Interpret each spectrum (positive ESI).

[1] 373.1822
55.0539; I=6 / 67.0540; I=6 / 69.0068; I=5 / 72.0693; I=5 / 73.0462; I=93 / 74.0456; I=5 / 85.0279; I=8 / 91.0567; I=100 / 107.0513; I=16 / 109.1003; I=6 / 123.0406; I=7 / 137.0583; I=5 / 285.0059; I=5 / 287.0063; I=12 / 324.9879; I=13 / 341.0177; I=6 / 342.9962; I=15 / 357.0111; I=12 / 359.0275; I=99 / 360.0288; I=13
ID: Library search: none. No formula scored well. By mass alone: 109.1003 C8H13+, 85.0279 C4H5O2+, 67.0540 C5H7+, 55.0539 C4H7+. RT 12.3 min.

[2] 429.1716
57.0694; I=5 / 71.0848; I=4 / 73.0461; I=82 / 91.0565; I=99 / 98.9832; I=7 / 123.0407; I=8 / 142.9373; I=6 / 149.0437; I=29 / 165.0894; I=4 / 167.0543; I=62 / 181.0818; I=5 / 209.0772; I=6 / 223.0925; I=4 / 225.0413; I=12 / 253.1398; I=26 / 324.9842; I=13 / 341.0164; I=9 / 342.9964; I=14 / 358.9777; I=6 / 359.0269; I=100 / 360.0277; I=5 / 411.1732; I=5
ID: Likely siloxane background ion. (p = 0.95). RT 12.3 min.

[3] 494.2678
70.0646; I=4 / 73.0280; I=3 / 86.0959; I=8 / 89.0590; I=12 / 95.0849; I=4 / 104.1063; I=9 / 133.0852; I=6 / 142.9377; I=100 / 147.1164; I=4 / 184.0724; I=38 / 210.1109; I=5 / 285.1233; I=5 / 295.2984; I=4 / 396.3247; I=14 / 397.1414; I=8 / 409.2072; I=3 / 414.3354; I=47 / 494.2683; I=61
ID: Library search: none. No formula scored well. By mass alone: 133.0852 C6H13O3+, 104.1063 C5H14NO+, 89.0590 C4H9O2+, 86.0959 C5H12N+. RT 12.3 min.

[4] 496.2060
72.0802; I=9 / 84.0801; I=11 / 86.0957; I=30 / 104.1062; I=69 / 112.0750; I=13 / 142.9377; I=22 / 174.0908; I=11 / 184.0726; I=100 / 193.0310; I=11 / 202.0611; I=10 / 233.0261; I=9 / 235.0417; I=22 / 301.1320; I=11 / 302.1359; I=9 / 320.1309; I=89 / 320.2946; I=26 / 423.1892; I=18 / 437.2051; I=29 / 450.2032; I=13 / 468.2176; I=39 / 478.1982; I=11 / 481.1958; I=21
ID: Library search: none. No formula scored well. By mass alone: 112.0750 C6H10NO+, 104.1062 C5H14NO+, 86.0957 C5H12N+, 84.0801 C5H10N+, 72.0802 C4H10N+. Commonly read as 104.1062 (choline), though other structures fit. RT 12.3 min.

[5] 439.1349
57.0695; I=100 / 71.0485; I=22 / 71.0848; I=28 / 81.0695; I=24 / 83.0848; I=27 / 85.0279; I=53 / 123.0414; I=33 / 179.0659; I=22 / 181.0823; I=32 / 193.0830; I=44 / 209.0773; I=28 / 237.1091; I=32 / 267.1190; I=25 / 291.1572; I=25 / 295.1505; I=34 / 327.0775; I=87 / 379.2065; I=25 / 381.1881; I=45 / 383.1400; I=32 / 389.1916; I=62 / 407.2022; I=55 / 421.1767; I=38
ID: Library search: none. No formula scored well. By mass alone: 85.0279 C4H5O2+, 83.0848 C6H11+, 81.0695 C6H9+, 71.0848 C5H11+, 71.0485 C4H7O+, 57.0695 C4H9+. RT 12.4 min.

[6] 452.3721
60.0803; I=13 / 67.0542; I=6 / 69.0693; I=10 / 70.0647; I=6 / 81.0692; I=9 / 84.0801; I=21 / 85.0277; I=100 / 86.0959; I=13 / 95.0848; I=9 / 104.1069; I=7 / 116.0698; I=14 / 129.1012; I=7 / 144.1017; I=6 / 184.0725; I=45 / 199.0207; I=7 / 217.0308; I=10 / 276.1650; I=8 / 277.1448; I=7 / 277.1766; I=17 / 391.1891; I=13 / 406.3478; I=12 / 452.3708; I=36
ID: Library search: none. No formula scored well. By mass alone: 129.1012 C6H13N2O+, 116.0698 C5H10NO2+, 95.0848 C7H11+, 86.0959 C5H12N+, 85.0277 C4H5O2+, 84.0801 C5H10N+, 81.0692 C6H9+, 70.0647 C4H8N+, 69.0693 C5H9+, 67.0542 C5H7+, 60.0803 C3H10N+. Commonly read as 85.0277 (the acylcarnitine marker), 84.0801 (lysine or pipecolate immonium), though other structures fit. RT 12.5 min.

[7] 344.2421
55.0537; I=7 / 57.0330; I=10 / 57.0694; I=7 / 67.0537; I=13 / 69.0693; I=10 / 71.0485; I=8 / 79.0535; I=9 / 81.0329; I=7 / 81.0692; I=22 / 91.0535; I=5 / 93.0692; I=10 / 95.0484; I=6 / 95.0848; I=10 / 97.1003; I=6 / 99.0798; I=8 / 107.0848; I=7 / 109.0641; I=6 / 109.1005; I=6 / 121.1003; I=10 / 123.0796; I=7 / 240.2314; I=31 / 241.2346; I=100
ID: The ion is C18H34NO5+. Some main peaks are unassigned, so the spectrum may be mixed. RT 12.5 min.

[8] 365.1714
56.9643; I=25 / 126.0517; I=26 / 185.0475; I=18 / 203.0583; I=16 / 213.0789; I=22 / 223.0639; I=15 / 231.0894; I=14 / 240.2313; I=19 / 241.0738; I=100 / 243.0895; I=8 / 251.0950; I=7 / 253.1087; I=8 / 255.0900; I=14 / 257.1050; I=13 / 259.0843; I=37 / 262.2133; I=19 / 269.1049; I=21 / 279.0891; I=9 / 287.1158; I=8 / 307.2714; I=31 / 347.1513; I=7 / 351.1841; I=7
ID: Tentative composition C18H30KO5+. Another ion of the same compound would help confirm this. Some main peaks are unassigned, so the spectrum may be mixed. RT 12.5 min.

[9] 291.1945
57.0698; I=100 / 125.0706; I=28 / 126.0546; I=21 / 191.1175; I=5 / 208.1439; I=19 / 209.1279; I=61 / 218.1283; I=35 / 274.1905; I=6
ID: The ion is C18H27O3+. This scan alone may not settle the call. (p = 0.94). RT 12.6 min.
Peak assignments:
- m/z 57.0698 C4H9+
- m/z 208.1439 C13H20O2+•
- m/z 218.1283 C14H18O2+•

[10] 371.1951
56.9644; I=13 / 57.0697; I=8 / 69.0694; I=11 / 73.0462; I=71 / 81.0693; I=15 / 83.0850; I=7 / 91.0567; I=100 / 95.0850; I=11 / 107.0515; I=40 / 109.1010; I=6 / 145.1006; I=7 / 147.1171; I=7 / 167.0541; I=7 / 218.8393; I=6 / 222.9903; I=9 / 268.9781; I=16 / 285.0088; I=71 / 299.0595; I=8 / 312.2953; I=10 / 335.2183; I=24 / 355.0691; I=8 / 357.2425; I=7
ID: Likely metal adduct ion. (p = 0.94). RT 12.7 min.

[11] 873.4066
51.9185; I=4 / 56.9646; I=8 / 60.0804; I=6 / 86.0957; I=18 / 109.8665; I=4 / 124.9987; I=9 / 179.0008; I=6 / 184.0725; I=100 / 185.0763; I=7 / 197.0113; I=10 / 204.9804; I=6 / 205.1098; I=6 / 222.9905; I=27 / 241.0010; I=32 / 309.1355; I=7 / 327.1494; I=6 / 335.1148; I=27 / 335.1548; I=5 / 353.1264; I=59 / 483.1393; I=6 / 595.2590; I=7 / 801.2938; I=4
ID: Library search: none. No formula scored well. By mass alone: 86.0957 C5H12N+, 60.0804 C3H10N+. RT 12.8 min.

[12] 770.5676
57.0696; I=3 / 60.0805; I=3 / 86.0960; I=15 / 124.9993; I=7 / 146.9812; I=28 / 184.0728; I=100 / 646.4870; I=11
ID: Tentative composition C43H81NO8P+. RT 12.8 min.
Peak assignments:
- m/z 86.0960 C5H12N+
- m/z 124.9993 C2H6O4P+
- m/z 184.0728 C5H15NO4P+

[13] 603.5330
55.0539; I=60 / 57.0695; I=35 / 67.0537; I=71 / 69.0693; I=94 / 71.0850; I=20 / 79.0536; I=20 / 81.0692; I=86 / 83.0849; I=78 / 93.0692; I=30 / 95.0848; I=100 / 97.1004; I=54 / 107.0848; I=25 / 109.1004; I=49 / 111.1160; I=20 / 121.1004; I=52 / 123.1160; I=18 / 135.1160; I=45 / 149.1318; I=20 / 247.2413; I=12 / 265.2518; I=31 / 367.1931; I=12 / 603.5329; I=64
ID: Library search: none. No formula scored well. By mass alone: 149.1318 C11H17+, 135.1160 C10H15+, 123.1160 C9H15+, 121.1004 C9H13+, 111.1160 C8H15+, 109.1004 C8H13+, 107.0848 C8H11+, 97.1004 C7H13+, 95.0848 C7H11+, 93.0692 C7H9+, 83.0849 C6H11+, 81.0692 C6H9+, 79.0536 C6H7+, 71.0850 C5H11+, 69.0693 C5H9+, 67.0537 C5H7+, 57.0695 C4H9+, 55.0539 C4H7+. RT 12.8 min.

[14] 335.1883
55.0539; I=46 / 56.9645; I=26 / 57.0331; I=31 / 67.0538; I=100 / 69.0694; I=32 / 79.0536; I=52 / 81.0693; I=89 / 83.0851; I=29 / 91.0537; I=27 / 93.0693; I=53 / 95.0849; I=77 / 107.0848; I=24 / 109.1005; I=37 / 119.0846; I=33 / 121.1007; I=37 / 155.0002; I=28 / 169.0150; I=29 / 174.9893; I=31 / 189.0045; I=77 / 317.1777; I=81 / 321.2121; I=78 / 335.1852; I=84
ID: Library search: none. No formula scored well. Losses from the precursor: H2O to 317.1777. By mass alone: 121.1007 C9H13+, 119.0846 C9H11+, 109.1005 C8H13+, 107.0848 C8H11+, 95.0849 C7H11+, 93.0693 C7H9+, 91.0537 C7H7+, 83.0851 C6H11+, 81.0693 C6H9+, 79.0536 C6H7+, 69.0694 C5H9+, 67.0538 C5H7+, 57.0331 C3H5O+, 55.0539 C4H7+. Commonly read as 91.0537 (benzyl or tropylium), though other structures fit. RT 12.9 min.

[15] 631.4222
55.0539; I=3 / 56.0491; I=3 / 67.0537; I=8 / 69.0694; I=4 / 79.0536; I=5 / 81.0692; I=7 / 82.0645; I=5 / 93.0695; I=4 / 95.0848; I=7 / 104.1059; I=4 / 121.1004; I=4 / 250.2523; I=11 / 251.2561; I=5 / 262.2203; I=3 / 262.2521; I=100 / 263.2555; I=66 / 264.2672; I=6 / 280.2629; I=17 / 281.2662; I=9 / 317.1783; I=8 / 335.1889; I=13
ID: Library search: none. No formula scored well. By mass alone: 95.0848 C7H11+, 82.0645 C5H8N+, 81.0692 C6H9+, 79.0536 C6H7+, 67.0537 C5H7+. RT 12.9 min.

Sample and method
Source: Homo sapiens
Acquired on: Orbitrap Fusion Lumos
Extract: cold ethanol protein precipitation
Group: suite 3 material C
Material: plasma (NIST RM 8231 suite)
Method: C18 HSS T3, positive mode
Data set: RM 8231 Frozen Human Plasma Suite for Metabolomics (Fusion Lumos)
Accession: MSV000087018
